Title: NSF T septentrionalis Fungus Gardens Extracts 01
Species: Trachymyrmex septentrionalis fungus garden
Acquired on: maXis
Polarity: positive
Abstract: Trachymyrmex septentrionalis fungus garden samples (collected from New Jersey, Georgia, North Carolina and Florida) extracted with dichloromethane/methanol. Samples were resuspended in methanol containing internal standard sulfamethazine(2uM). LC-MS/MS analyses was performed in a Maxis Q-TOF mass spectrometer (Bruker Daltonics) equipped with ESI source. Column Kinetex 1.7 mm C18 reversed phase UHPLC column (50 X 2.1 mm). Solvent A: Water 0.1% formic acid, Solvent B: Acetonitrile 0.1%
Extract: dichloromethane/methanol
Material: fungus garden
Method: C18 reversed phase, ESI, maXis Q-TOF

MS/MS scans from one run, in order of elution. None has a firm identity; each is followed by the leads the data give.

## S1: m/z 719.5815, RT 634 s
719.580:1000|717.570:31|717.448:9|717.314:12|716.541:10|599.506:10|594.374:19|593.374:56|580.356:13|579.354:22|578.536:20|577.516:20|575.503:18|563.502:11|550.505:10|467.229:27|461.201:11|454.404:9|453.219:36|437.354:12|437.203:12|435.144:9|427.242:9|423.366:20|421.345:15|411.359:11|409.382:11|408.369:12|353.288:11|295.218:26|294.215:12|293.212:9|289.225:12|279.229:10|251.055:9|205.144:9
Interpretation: Best ion formula, uncertain: C42H80NaO7+. Another ion of the same compound would help confirm this.

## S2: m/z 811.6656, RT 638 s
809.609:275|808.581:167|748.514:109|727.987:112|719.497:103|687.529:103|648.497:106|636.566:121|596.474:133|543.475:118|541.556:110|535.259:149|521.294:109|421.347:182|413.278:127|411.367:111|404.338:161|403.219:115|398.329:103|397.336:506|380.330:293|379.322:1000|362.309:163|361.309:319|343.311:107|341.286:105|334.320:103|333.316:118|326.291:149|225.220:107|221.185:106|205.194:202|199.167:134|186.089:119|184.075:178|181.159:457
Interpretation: Best ion formula, uncertain: C48H91O9+. Another ion of the same compound would help confirm this.

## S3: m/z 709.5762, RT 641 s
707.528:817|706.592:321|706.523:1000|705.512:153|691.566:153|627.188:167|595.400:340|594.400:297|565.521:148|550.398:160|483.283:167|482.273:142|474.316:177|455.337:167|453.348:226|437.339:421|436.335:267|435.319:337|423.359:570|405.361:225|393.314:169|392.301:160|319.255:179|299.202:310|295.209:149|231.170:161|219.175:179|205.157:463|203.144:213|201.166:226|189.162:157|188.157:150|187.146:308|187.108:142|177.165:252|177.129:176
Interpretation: Best ion formula, uncertain: C46H77O5+. Some main peaks are unassigned, so the spectrum may be mixed.

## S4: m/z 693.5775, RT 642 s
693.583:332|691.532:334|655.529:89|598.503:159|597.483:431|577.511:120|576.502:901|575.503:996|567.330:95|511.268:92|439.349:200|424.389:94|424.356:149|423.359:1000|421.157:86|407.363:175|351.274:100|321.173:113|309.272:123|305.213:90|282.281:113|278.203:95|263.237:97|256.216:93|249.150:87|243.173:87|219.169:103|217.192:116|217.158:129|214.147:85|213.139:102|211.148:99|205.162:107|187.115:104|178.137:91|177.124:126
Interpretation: Best ion formula, uncertain: C41H77N2O6+. Another ion of the same compound would help confirm this. Confidence 0.55.
Peak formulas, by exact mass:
693.583: precursor
598.503: C35H68NO6+ (loss of C6H9N)
597.483: C34H65N2O6+ (loss of C7H12)
577.511: C39H65N2O+
576.502: C39H64N2O+•
575.503: C37H67O4+
423.359: C25H47N2O3+
407.363: C25H47N2O2+
351.274: C18H39O6+
263.237: C18H31O+
243.173: C17H23O+
217.158: C15H21O+
211.148: C16H19+
177.124: C7H17N2O3+

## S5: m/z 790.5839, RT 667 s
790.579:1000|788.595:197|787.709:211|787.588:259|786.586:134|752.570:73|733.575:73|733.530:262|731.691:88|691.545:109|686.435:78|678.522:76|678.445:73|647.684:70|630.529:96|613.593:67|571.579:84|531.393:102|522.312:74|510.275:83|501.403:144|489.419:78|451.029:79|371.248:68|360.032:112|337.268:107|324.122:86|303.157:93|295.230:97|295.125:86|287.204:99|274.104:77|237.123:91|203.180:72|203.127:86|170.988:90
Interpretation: No annotation.

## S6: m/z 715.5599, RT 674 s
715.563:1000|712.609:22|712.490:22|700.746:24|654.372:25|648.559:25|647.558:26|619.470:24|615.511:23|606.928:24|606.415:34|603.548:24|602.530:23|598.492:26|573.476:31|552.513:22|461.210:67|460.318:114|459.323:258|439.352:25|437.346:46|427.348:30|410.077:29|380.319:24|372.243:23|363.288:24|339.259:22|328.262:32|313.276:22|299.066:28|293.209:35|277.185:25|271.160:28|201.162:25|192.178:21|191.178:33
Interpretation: Best ion formula, uncertain: C46H76NaO4+. This scan alone may not settle the call.

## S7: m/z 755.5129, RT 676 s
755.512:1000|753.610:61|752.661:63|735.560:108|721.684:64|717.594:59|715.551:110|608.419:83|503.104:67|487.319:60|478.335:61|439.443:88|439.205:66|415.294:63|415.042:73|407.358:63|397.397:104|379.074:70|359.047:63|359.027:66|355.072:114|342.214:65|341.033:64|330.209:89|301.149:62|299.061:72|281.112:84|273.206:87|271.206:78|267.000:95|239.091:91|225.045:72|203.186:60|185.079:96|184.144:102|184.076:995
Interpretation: Reads as siloxane background ion. This scan alone may not settle the call. Confidence 0.93.

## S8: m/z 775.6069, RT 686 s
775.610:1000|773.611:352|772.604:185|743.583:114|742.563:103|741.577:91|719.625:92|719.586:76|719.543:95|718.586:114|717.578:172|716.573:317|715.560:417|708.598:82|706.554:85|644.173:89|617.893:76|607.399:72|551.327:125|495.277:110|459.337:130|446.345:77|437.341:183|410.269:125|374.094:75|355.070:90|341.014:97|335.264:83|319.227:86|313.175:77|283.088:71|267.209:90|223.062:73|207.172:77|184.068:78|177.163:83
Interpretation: Neutral losses: CH4O to 743.583, C4H8 to 719.543.

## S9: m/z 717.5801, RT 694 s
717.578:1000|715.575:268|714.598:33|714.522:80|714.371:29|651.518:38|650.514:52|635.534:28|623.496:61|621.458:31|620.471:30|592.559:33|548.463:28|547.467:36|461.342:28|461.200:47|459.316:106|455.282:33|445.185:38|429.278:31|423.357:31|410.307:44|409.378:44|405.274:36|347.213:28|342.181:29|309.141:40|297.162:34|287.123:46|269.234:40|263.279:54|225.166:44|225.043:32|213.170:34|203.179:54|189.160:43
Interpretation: Best ion formula, uncertain: C46H78NaO4+. Another ion of the same compound would help confirm this.

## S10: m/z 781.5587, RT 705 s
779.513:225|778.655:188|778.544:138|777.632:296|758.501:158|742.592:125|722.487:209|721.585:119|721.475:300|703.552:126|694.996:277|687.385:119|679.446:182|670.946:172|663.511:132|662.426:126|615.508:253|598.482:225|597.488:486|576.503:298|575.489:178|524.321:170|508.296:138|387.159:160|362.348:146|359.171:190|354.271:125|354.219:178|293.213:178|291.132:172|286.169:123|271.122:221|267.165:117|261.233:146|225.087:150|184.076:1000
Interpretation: Best ion formula, uncertain: C44H79NO8P+. What was isolated is the M+1 isotope of that ion.

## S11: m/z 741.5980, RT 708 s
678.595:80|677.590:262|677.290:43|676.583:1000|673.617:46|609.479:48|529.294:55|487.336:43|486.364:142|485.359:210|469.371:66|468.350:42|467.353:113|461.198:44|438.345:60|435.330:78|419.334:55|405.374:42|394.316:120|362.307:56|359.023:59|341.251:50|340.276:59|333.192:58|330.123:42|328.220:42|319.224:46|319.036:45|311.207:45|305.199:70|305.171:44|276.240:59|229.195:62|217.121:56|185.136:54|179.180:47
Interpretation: Best ion formula, uncertain: C47H81O6+. This scan alone may not settle the call.

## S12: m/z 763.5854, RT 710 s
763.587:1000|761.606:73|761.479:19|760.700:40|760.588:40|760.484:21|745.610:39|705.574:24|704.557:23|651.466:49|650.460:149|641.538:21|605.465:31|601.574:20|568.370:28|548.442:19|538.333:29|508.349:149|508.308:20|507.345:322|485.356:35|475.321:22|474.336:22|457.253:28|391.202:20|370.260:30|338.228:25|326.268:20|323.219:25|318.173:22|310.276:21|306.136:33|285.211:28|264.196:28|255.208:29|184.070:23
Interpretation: Ion formula C47H80NaO6+; adduct and structure open. Another ion of the same compound would help confirm this.
